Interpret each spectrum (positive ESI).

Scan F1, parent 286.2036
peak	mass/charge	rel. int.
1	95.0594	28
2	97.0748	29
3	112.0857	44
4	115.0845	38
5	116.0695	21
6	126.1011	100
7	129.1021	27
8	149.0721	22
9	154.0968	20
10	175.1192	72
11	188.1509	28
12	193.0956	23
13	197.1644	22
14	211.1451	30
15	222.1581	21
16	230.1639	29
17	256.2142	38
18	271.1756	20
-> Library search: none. No formula scored well. By mass alone: 116.0695 C5H10NO2+. Eluted at 2.5 min.

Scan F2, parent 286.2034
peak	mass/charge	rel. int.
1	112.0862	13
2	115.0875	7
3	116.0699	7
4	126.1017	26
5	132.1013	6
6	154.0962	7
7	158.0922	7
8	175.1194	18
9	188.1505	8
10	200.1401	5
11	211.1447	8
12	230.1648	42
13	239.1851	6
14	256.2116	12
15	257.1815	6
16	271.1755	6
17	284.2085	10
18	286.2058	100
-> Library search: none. No formula scored well. By mass alone: 116.0699 C5H10NO2+. Eluted at 2.5 min.

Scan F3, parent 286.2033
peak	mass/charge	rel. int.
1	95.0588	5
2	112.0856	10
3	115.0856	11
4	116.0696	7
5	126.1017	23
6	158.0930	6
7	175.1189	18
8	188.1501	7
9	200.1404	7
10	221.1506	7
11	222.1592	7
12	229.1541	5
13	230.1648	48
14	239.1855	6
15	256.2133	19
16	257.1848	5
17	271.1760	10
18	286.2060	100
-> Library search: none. No formula scored well. By mass alone: 116.0696 C5H10NO2+. Eluted at 2.5 min.

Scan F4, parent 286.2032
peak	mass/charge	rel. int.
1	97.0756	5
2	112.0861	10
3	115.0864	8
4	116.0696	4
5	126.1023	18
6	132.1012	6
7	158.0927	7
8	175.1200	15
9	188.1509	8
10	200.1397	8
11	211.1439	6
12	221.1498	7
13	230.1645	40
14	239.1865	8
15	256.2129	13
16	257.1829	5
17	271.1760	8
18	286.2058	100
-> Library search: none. No formula scored well. By mass alone: 116.0696 C5H10NO2+. Eluted at 2.5 min.

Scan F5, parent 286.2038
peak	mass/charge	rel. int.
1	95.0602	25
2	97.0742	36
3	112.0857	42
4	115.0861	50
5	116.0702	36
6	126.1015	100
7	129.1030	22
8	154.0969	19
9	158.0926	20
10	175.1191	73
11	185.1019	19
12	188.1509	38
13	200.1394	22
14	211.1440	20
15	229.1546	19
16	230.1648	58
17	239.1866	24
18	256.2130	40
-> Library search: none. No formula scored well. By mass alone: 116.0702 C5H10NO2+. Eluted at 2.5 min.

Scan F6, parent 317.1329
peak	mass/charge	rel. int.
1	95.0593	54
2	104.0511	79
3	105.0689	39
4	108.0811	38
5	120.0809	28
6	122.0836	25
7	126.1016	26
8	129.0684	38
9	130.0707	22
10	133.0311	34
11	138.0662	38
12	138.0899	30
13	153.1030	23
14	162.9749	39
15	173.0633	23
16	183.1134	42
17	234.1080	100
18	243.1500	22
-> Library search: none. Candidate ion formulas, none certain: C14H25N2O2S2+ (92% of fragment height). By mass alone: 153.1030 C8H13N2O+, 108.0811 C7H10N+. Eluted at 3.3 min.

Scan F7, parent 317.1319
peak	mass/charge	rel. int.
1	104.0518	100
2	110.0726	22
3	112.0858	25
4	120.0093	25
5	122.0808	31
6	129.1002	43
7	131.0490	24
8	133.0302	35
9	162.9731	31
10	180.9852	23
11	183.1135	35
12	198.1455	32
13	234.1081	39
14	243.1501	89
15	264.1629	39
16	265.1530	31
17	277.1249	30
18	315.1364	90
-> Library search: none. No formula scored well. Eluted at 3.3 min.

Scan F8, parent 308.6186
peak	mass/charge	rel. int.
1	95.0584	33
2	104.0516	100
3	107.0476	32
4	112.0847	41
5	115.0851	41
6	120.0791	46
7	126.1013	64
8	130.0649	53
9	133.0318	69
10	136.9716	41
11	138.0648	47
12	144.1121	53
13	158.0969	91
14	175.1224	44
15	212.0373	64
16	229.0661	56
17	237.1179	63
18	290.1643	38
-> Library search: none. No formula scored well. Eluted at 3.4 min.

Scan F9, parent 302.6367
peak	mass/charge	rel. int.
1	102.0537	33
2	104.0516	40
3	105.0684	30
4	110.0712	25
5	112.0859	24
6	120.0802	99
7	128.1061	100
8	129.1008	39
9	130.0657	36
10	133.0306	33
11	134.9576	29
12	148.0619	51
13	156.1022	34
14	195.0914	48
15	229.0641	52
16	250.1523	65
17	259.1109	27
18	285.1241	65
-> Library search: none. No formula scored well. By mass alone: 102.0537 C4H8NO2+. Eluted at 3.4 min.

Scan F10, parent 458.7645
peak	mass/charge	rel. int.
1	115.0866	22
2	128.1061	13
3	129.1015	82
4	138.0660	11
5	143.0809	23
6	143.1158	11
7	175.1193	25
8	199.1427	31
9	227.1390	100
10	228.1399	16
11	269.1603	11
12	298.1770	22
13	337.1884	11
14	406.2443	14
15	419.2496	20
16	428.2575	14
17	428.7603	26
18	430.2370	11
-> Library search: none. No formula scored well. By mass alone: 115.0866 C5H11N2O+. Eluted at 3.5 min.

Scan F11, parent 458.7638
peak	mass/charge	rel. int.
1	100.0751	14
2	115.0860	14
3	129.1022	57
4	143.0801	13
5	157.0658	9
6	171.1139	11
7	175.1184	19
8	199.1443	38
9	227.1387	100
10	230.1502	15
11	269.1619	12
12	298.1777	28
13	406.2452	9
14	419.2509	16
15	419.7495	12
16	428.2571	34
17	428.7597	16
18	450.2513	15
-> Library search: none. No formula scored well. By mass alone: 115.0860 C5H11N2O+. Eluted at 3.5 min.

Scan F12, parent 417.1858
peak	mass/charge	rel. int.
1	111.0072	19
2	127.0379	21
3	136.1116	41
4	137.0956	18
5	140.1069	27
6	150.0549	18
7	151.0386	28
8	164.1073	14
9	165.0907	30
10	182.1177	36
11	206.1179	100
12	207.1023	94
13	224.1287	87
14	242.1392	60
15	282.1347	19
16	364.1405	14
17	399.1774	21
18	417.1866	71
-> Tentative composition C18H29N2O9+. Eluted at 3.6 min.
Peak formulas, by exact mass: m/z 417.1866 C18H29N2O9+ precursor; m/z 399.1774 C18H27N2O8+ loss of H2O; m/z 364.1405 C18H22NO7+ loss of 2 H2O + NH3; m/z 242.1392 C12H20NO4+; m/z 224.1287 C12H18NO3+; m/z 207.1023 C12H15O3+; m/z 206.1179 C12H16NO2+; m/z 182.1177 C10H16NO2+; m/z 165.0907 C10H13O2+; m/z 164.1073 C10H14NO+; m/z 151.0386 C8H7O3+; m/z 150.0549 C8H8NO2+; m/z 140.1069 C8H14NO+; m/z 137.0956 C9H13O+; m/z 136.1116 C9H14N+; m/z 127.0379 C6H7O3+; m/z 111.0072 C5H3O3+

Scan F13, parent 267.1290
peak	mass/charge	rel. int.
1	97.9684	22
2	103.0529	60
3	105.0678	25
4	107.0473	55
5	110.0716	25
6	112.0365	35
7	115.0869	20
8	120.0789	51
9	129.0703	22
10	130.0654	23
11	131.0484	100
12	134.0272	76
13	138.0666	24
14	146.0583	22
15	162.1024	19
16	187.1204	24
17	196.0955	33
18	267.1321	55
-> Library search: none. No formula scored well. By mass alone: 115.0869 C5H11N2O+. Eluted at 3.6 min.

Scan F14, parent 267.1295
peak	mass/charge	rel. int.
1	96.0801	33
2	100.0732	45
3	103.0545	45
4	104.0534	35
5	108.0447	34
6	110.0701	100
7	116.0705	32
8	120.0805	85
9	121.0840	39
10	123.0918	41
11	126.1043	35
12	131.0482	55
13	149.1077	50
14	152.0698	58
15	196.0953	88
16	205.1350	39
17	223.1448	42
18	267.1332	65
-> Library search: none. No formula scored well. By mass alone: 123.0918 C7H11N2+, 116.0705 C5H10NO2+. Eluted at 3.7 min.

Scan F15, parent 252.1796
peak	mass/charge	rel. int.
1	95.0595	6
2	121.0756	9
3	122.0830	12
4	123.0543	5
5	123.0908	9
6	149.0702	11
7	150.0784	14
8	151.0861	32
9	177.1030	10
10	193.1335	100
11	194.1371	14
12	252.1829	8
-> C12H22N5O+; most likely C12H21N5O as [M+H]+. No structure assigned. A better scan would help confirm this. Eluted at 3.7 min.
Possible structures for C12H21N5O [M+H]+ (probability): CC(C)C1C(=O)C(CCCNC(=N)N)=NC=C1N: 15%; CCC(C)c1ncc(CCCNC(=N)N)[nH]c1=O (in silico): 6%; Arglecin, CC(C)Cc1ncc(CCCNC(=N)N)[nH]c1=O: 5%; something else: 74%
Peak formulas, by exact mass: m/z 252.1829 C12H22N5O+ precursor; m/z 193.1335 C11H17N2O+ loss of CH5N3; m/z 177.1030 C10H13N2O+ loss of C2H9N3; m/z 151.0861 C8H11N2O+; m/z 149.0702 C8H9N2O+; m/z 123.0908 C7H11N2+; m/z 123.0543 C6H7N2O+; m/z 121.0756 C7H9N2+; m/z 95.0595 C5H7N2+

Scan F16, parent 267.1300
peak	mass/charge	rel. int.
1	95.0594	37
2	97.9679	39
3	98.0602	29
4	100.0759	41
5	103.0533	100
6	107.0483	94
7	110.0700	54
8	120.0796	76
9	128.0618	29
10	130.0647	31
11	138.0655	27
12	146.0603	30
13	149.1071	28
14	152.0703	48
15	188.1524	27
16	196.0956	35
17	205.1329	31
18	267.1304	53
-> Tentative composition C11H20N2NaO4+. Class: Carboxylic acids and derivatives. Another ion of the same compound would help confirm this. Eluted at 3.7 min.
Peak formulas, by exact mass: m/z 267.1304 C11H20N2NaO4+ precursor; m/z 196.0956 C10H14NO3+ loss of CH6NNaO; m/z 152.0703 C8H10NO2+; m/z 149.1071 C9H13N2+; m/z 146.0603 C9H8NO+; m/z 130.0647 C9H8N+; m/z 120.0796 C8H10N+; m/z 107.0483 C7H7O+; m/z 103.0533 C8H7+; m/z 100.0759 C5H10NO+; m/z 98.0602 C5H8NO+; m/z 95.0594 C5H7N2+

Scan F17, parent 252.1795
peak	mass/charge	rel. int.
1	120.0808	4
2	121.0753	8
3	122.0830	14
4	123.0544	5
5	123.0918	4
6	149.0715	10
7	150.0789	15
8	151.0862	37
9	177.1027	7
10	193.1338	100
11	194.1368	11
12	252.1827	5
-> C12H22N5O+; most likely C12H21N5O as [M+H]+. No structure assigned. A better scan would help confirm this. Eluted at 3.7 min.
Possible structures for C12H21N5O [M+H]+ (probability): CC(C)C1C(=O)C(CCCNC(=N)N)=NC=C1N: 15%; CCC(C)c1ncc(CCCNC(=N)N)[nH]c1=O (in silico): 6%; Arglecin, CC(C)Cc1ncc(CCCNC(=N)N)[nH]c1=O: 5%; something else: 74%
Peak formulas, by exact mass: m/z 252.1827 C12H22N5O+ precursor; m/z 193.1338 C11H17N2O+ loss of CH5N3; m/z 177.1027 C10H13N2O+ loss of C2H9N3; m/z 151.0862 C8H11N2O+; m/z 149.0715 C8H9N2O+; m/z 123.0918 C7H11N2+; m/z 123.0544 C6H7N2O+; m/z 121.0753 C7H9N2+; m/z 120.0808 C8H10N+

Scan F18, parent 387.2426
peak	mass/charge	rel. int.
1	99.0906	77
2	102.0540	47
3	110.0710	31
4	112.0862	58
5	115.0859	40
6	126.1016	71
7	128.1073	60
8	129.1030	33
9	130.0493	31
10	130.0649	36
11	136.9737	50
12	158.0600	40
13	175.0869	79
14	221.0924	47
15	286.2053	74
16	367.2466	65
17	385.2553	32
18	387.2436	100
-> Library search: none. No formula scored well. By mass alone: 115.0859 C5H11N2O+, 102.0540 C4H8NO2+, 99.0906 C5H11N2+. Eluted at 3.8 min.

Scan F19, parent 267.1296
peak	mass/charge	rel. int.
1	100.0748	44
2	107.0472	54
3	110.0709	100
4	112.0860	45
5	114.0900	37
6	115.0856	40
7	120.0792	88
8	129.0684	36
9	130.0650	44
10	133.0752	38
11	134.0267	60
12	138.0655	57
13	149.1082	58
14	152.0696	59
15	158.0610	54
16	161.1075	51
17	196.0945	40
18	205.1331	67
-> C11H20N2NaO4+; most likely C11H20N2O4 as [M+Na]+. No structure assigned. Another ion of the same compound would help confirm this. Eluted at 3.8 min.
Peak formulas, by exact mass: m/z 161.1075 C10H13N2+; m/z 158.0610 C10H8NO+; m/z 152.0696 C8H10NO2+; m/z 149.1082 C9H13N2+; m/z 133.0752 C8H9N2+; m/z 130.0650 C9H8N+; m/z 115.0856 C5H11N2O+; m/z 114.0900 C6H12NO+; m/z 100.0748 C5H10NO+

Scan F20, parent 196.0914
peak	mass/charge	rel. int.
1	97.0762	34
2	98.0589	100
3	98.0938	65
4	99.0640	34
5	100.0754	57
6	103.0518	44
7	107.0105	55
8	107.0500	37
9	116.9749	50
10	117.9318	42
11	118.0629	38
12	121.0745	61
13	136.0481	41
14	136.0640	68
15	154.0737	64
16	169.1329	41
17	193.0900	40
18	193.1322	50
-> Tentative composition C8H15NNaO3+. Another ion of the same compound would help confirm this. Some main peaks are unassigned, so the spectrum may be mixed. Eluted at 3.9 min.

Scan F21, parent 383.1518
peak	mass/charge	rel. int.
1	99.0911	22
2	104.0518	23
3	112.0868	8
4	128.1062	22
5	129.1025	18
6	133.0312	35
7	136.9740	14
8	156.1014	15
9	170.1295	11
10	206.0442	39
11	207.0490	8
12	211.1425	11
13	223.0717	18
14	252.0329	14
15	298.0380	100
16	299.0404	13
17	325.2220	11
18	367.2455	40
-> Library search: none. No formula scored well. By mass alone: 99.0911 C5H11N2+. Eluted at 3.9 min.

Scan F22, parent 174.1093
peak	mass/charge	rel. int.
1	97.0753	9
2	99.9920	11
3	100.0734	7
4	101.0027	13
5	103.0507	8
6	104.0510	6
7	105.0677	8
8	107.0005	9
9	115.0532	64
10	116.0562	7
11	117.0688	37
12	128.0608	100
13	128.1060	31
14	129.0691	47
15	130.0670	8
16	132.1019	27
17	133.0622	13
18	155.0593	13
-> Tentative composition C8H16NO3+. A better scan would help confirm this. Some main peaks are unassigned, so the spectrum may be mixed. Eluted at 3.9 min.

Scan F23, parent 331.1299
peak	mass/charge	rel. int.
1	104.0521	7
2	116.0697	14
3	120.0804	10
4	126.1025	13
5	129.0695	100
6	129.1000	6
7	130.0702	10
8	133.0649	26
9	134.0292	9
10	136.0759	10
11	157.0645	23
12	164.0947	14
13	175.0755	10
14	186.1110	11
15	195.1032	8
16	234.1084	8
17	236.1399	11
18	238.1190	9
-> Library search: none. Candidate ion formulas, none certain: C14H23N2O5S+ (91% of fragment height). By mass alone: 116.0697 C5H10NO2+. Eluted at 3.9 min.

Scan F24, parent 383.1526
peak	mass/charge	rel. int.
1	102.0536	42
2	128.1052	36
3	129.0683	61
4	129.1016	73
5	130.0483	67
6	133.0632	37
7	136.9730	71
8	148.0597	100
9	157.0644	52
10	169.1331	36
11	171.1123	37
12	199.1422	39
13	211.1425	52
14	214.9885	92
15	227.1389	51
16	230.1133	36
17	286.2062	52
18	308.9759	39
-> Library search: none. No formula scored well. By mass alone: 102.0536 C4H8NO2+. Eluted at 4.0 min.

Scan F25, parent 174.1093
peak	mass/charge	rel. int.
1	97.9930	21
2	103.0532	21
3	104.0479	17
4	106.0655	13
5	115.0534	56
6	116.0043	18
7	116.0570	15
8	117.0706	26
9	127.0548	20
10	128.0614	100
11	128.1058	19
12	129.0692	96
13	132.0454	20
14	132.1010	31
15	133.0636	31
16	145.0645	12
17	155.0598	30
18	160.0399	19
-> Tentative composition C8H16NO3+. A better scan would help confirm this. Some main peaks are unassigned, so the spectrum may be mixed. Eluted at 4.0 min.

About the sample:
Source: Photorhabdus or Xenorhabdus
Mass spectrometer: impact
Preparation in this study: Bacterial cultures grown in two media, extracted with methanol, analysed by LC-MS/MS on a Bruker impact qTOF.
Extract: methanol
Material: bacterial culture extract
Method: Bruker impact qTOF LC-MS/MS
Title: PhotoXeno Thai screen
Accession: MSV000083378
